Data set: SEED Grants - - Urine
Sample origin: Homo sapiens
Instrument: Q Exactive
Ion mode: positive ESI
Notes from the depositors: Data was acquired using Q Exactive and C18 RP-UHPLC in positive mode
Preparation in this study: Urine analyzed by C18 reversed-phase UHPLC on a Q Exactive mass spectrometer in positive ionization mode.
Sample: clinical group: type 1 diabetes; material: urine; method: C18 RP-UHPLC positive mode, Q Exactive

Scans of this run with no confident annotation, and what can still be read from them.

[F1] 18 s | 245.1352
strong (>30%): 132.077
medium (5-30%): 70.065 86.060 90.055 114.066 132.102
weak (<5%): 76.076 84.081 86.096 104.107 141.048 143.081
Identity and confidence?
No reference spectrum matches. Formula candidates: C8H17N6O3+ (91% of fragment height). Low-mass fragments fit 114.066 C4H8N3O+.

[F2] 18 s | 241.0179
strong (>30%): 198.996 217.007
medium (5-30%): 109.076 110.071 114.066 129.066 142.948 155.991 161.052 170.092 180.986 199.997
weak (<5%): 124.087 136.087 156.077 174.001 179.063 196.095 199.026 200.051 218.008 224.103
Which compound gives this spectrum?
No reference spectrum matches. Formula: undetermined.

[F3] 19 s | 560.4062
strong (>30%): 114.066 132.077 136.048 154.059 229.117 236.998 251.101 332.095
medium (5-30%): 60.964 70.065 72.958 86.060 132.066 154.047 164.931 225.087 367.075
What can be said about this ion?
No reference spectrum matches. Formula: undetermined. Low-mass fragments fit 114.066 C4H8N3O+, 86.060 C4H8NO+, 70.065 C4H8N+.

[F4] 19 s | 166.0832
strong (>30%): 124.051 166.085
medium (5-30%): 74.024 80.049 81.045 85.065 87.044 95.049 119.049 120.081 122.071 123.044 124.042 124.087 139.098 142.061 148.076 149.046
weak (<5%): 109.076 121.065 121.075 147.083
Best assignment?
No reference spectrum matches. Formula: undetermined. Low-mass fragments fit 124.087 C6H10N3+, 124.051 C5H6N3O+, 122.071 C6H8N3+, 121.075 C7H9N2+, 109.076 C6H9N2+, 87.044 C4H7O2+, 85.065 C5H9O+, 74.024 C2H4NO2+.

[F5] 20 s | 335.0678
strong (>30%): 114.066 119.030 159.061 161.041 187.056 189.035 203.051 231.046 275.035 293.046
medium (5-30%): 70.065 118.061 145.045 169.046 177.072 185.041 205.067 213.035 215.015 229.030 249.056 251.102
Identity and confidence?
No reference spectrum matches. Formula: undetermined. Low-mass fragments fit 114.066 C4H8N3O+, 70.065 C4H8N+.

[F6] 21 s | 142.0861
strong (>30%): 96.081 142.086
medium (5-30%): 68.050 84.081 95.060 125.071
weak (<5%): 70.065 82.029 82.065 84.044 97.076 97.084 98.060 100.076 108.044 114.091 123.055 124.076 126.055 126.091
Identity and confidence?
Ion C7H12NO2+, likely [M+H]+ of C7H11NO2; structure open. Class: Carboxylic acids and derivatives.

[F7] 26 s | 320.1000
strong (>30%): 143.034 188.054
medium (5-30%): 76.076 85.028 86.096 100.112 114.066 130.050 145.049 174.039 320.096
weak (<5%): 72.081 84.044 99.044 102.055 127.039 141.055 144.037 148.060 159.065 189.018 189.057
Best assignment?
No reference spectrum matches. Formula: undetermined. Low-mass fragments fit 145.049 C6H9O4+, 143.034 C6H7O4+, 130.050 C5H8NO3+, 114.066 C4H8N3O+, 100.112 C6H14N+, 86.096 C5H12N+, 85.028 C4H5O2+, 76.076 C3H10NO+.

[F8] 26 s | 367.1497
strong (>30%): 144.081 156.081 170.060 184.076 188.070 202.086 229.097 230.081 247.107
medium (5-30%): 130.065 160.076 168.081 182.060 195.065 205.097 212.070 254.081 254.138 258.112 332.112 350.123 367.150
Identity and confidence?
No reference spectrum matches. Formula candidates: C17H23N2O7+ (97% of fragment height). The first would be C17H22N2O7 as [M+H]+. Precursor loses NH3 to 350.123, H2O + NH3 to 332.112, C6H10O5 to 205.097. Low-mass fragments fit 156.081 C11H10N+, 144.081 C10H10N+, 130.065 C9H8N+. Possible markers: 130.065 (indole methylene).

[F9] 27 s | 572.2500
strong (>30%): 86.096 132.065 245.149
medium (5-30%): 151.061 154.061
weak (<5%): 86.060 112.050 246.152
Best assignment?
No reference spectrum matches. Formula candidates: C31H34N5O6+ (92% of fragment height). Low-mass fragments fit 154.061 C6H8N3O2+, 151.061 C6H7N4O+, 132.065 C5H10NO3+, 86.096 C5H12N+. Possible markers: 86.096 (leucine or isoleucine immonium).

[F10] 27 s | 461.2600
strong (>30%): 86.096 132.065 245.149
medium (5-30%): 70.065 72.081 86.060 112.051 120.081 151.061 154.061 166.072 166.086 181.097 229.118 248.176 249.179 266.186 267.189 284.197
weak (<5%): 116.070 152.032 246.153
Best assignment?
Fragments: 245.149 C11H21N2O4+, 132.065 C5H10NO3+, 86.096 C5H12N+. Ion C20H37N4O8+, likely [M+NH4]+ of C20H33N3O8; structure open.

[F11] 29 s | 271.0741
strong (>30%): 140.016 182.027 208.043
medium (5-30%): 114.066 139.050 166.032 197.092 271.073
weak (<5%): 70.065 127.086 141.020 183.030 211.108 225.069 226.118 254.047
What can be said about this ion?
Likely 3-(Cystein-S-yl)paracetamol, CC(=O)Nc1ccc(O)c(SCC(N)C(=O)O)c1 (C11H14N2O4S, [M+H]+). Class: Carboxylic acids and derivatives.
Candidates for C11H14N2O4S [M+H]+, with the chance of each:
75% 3-(Cystein-S-yl)paracetamol, CC(=O)Nc1ccc(O)c(SCC(N)C(=O)O)c1
25% something else

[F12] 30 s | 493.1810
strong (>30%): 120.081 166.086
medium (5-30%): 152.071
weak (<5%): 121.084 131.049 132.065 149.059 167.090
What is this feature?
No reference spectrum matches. Formula: undetermined. Low-mass fragments fit 152.071 C8H10NO2+, 120.081 C8H10N+. Possible markers: 120.081 (phenylalanine immonium).

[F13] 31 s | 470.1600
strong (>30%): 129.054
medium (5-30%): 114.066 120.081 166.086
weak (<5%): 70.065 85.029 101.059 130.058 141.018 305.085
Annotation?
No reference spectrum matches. Formula: undetermined. Low-mass fragments fit 129.054 C6H9O3+, 120.081 C8H10N+, 114.066 C4H8N3O+. Possible markers: 120.081 (phenylalanine immonium).

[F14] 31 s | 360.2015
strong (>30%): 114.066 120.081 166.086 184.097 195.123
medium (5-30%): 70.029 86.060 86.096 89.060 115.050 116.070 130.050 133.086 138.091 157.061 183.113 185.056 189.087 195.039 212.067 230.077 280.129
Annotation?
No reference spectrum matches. Formula candidates: C17H30NO7+ (71% of fragment height). Low-mass fragments fit 133.086 C6H13O3+, 130.050 C5H8NO3+, 120.081 C8H10N+, 114.066 C4H8N3O+, 89.060 C4H9O2+, 86.096 C5H12N+, 86.060 C4H8NO+, 70.029 C3H4NO+. Possible markers: 120.081 (phenylalanine immonium), 89.060 (polyethylene glycol unit).

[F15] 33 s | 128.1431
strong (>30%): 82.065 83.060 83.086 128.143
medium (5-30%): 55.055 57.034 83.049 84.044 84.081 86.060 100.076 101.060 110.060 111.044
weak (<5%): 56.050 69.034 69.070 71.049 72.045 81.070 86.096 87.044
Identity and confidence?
Assigned ions: 84.081 C5H10N+, 83.086 C6H11+. Ion C8H18N+, likely [M+H]+ of C8H17N; structure open.

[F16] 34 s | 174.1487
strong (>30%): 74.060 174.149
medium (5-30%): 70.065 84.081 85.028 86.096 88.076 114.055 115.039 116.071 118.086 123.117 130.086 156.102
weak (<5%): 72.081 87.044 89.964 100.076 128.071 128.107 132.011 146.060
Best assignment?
Tentatively CC1(C)CC(O)CC(C)(C)N1O (C9H19NO2, [M+H]+).
Candidates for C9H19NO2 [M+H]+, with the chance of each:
53% CC1(C)CC(O)CC(C)(C)N1O
47% something else

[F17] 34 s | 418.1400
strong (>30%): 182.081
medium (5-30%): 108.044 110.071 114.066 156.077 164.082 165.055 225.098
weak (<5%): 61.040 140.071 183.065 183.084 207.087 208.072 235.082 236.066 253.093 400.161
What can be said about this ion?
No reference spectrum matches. Formula: undetermined. Low-mass fragments fit 156.077 C6H10N3O2+, 114.066 C4H8N3O+, 110.071 C5H8N3+, 108.044 C6H6NO+.

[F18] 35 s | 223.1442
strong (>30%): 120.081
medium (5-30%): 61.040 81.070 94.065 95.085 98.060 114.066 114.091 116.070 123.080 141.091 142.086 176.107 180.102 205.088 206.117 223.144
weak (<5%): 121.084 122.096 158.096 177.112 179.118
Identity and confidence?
Best ion formula, uncertain: C12H19N2O2+. This scan alone may not settle the call.

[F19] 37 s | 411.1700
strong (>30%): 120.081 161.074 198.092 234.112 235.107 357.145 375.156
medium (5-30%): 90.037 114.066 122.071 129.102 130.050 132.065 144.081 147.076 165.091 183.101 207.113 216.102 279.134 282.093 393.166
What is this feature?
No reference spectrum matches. Formula: undetermined. Low-mass fragments fit 147.076 C5H11N2O3+, 144.081 C10H10N+, 132.065 C5H10NO3+, 130.050 C5H8NO3+, 129.102 C6H13N2O+, 122.071 C6H8N3+, 120.081 C8H10N+, 114.066 C4H8N3O+. Possible markers: 120.081 (phenylalanine immonium).

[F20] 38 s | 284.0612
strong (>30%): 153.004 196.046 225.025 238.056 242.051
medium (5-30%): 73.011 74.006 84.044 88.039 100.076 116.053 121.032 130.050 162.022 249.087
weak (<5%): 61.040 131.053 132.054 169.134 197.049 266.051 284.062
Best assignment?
Fragments: 242.051 C7H16NO4S2+, 238.056 C8H16NO3S2+, 225.025 C7H13O4S2+, 196.046 C6H14NO2S2+, 153.004 C4H9O2S2+, 74.006 C2H4NS+. Best ion formula, uncertain: C9H18NO5S2+.

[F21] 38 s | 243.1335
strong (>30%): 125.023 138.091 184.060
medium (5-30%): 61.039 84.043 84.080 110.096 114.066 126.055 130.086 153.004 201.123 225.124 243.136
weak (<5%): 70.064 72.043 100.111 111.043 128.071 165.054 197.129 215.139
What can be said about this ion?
Ion C11H19N2O4+, likely [M+H]+ of C11H18N2O4; structure open. Class: Carboxylic acids and derivatives.
Candidates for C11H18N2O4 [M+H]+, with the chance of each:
43% Naepl, CC(=O)NC(CCCCNC=CC=O)C(=O)O
57% something else

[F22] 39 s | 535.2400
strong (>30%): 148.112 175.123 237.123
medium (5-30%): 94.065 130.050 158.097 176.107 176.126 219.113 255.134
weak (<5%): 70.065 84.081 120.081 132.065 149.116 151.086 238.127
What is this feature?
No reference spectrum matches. Formula: undetermined. Low-mass fragments fit 158.097 C11H12N+, 148.112 C10H14N+, 130.050 C5H8NO3+, 94.065 C6H8N+.
